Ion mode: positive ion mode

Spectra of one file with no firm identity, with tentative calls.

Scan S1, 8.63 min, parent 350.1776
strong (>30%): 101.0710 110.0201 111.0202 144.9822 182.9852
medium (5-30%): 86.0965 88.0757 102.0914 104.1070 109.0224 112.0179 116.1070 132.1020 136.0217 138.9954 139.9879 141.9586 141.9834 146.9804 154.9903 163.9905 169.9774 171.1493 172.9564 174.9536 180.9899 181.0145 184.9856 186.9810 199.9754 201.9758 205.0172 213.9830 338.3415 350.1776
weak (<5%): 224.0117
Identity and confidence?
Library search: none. No confident formula. Low-mass fragments fit 132.1020 C6H14NO2+, 116.1070 C6H14NO+, 104.1070 C5H14NO+, 102.0914 C5H12NO+, 101.0710 C4H9N2O+, 88.0757 C4H10NO+, 86.0965 C5H12N+.

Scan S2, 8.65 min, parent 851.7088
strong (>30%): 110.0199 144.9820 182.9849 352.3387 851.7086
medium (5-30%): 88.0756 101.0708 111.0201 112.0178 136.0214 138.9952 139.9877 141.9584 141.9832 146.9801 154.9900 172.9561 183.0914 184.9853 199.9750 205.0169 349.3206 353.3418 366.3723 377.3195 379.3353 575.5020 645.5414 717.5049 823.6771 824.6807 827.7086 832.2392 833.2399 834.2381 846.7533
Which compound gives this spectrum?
The ion is C53H96NaO6+. This scan alone may not settle the call. Much of the strong signal is not assigned to this ion.

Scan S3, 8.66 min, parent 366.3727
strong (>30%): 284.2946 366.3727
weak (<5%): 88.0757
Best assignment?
The ion is C24H48NO+. This scan alone may not settle the call. Confidence 0.97.
Fragment ions: 366.3727: C24H48NO+ (precursor); 284.2946: C18H38NO+ (C6H10 lost); 88.0757: C4H10NO+

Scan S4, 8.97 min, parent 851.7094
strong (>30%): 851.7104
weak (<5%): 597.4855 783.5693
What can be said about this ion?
C53H96NaO6+; most likely C53H96O6 as [M+Na]+. No structure assigned. This scan alone may not settle the call. Confidence 0.91.
Fragment ions: 851.7104: C53H96NaO6+ (precursor); 597.4855: C37H66NaO4+

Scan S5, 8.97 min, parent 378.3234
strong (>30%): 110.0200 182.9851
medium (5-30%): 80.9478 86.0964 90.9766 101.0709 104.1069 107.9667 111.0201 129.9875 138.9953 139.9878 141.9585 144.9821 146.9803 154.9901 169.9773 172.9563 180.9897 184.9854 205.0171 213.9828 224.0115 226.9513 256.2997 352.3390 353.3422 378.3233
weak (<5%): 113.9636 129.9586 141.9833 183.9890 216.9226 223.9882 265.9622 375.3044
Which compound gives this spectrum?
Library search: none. No confident formula. Low-mass fragments fit 104.1069 C5H14NO+, 101.0709 C4H9N2O+, 86.0964 C5H12N+.

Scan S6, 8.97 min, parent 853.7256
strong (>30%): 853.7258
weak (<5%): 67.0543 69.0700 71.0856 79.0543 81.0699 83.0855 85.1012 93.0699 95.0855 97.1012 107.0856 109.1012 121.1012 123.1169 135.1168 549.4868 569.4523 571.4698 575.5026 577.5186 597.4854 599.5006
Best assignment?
C53H98NaO6+; most likely C53H98O6 as [M+Na]+. No structure assigned. Likely class: Glycerolipids. Confidence 0.74.
Fragment ions: 853.7258: C53H98NaO6+ (precursor); 599.5006: C37H68NaO4+; 597.4854: C37H66NaO4+; 577.5186: C37H69O4+; 571.4698: C35H64NaO4+; 569.4523: C35H62NaO4+; 135.1168: C10H15+; 123.1169: C9H15+; 121.1012: C9H13+; 109.1012: C8H13+; 107.0856: C8H11+; 97.1012: C7H13+; 95.0855: C7H11+; 93.0699: C7H9+; 85.1012: C6H13+; 83.0855: C6H11+; 81.0699: C6H9+; 79.0543: C6H7+; 71.0856: C5H11+; 69.0700: C5H9+; 67.0543: C5H7+

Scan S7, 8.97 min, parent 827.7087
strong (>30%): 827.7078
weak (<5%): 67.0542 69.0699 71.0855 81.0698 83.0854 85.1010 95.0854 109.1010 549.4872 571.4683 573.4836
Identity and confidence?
C51H96NaO6+; most likely C51H96O6 as [M+Na]+. No structure assigned. Confidence 0.85.
Fragment ions: 827.7078: C51H96NaO6+ (precursor); 573.4836: C35H66NaO4+; 571.4683: C35H64NaO4+; 549.4872: C35H65O4+; 109.1010: C8H13+; 95.0854: C7H11+; 85.1010: C6H13+; 83.0854: C6H11+; 81.0698: C6H9+; 71.0855: C5H11+; 69.0699: C5H9+; 67.0542: C5H7+

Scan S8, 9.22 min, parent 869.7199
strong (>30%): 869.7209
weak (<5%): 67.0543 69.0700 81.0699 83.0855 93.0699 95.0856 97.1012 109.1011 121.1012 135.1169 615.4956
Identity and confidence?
Tentative composition C53H98NaO7+.
Fragment ions: 869.7209: C53H98NaO7+ (precursor); 615.4956: C37H68NaO5+; 135.1169: C10H15+; 121.1012: C9H13+; 109.1011: C8H13+; 97.1012: C7H13+; 95.0856: C7H11+; 93.0699: C7H9+; 83.0855: C6H11+; 81.0699: C6H9+; 69.0700: C5H9+; 67.0543: C5H7+

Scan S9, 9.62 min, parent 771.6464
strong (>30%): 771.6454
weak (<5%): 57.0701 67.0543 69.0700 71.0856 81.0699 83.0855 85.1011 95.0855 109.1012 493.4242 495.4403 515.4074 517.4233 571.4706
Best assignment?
C47H88NaO6+; most likely C47H88O6 as [M+Na]+. No structure assigned. Confidence 0.86.
Fragment ions: 771.6454: C47H88NaO6+ (precursor); 571.4706: C35H64NaO4+; 517.4233: C31H58NaO4+; 515.4074: C31H56NaO4+; 495.4403: C31H59O4+; 109.1012: C8H13+; 95.0855: C7H11+; 85.1011: C6H13+; 83.0855: C6H11+; 81.0699: C6H9+; 71.0856: C5H11+; 69.0700: C5H9+; 67.0543: C5H7+; 57.0701: C4H9+

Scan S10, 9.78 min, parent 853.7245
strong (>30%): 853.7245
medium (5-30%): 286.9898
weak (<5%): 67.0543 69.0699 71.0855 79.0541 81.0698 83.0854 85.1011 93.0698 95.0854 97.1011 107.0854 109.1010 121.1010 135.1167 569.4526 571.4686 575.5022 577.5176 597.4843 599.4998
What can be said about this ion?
Tentative composition C53H98NaO6+. Confidence 0.88.
Fragment ions: 853.7245: C53H98NaO6+ (precursor); 599.4998: C37H68NaO4+; 597.4843: C37H66NaO4+; 571.4686: C35H64NaO4+; 569.4526: C35H62NaO4+; 135.1167: C10H15+; 121.1010: C9H13+; 109.1010: C8H13+; 107.0854: C8H11+; 97.1011: C7H13+; 95.0854: C7H11+; 93.0698: C7H9+; 85.1011: C6H13+; 83.0854: C6H11+; 81.0698: C6H9+; 79.0541: C6H7+; 71.0855: C5H11+; 69.0699: C5H9+; 67.0543: C5H7+

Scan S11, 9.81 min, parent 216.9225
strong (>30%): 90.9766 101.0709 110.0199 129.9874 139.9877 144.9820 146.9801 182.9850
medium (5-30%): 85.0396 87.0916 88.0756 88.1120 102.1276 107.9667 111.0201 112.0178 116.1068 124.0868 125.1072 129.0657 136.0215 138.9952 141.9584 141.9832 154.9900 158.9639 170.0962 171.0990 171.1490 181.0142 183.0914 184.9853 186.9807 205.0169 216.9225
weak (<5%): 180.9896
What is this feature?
Reads as salt cluster ion (C2H2O4ClNa4+). This scan alone may not settle the call. Confidence 0.95.

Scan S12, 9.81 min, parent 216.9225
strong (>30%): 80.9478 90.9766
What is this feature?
Reads as salt cluster ion (C2H2O4ClNa4+). Confidence 0.97.

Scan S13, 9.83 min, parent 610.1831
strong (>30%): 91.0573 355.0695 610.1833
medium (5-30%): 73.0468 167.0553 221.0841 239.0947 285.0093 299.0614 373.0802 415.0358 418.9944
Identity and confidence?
Likely siloxane background ion. Confidence 0.95.

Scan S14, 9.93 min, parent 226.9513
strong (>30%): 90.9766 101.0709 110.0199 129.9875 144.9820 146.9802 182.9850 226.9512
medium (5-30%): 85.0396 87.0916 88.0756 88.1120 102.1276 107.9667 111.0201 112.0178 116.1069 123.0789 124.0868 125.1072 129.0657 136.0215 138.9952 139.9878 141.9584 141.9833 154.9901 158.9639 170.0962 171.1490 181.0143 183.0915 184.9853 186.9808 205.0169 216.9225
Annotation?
Reads as salt cluster ion (C3HO4F3Na3+). This scan alone may not settle the call. Confidence 0.95.

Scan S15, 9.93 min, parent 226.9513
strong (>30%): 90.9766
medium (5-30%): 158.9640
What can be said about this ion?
Reads as salt cluster ion (C3HO4F3Na3+). Confidence 0.97.
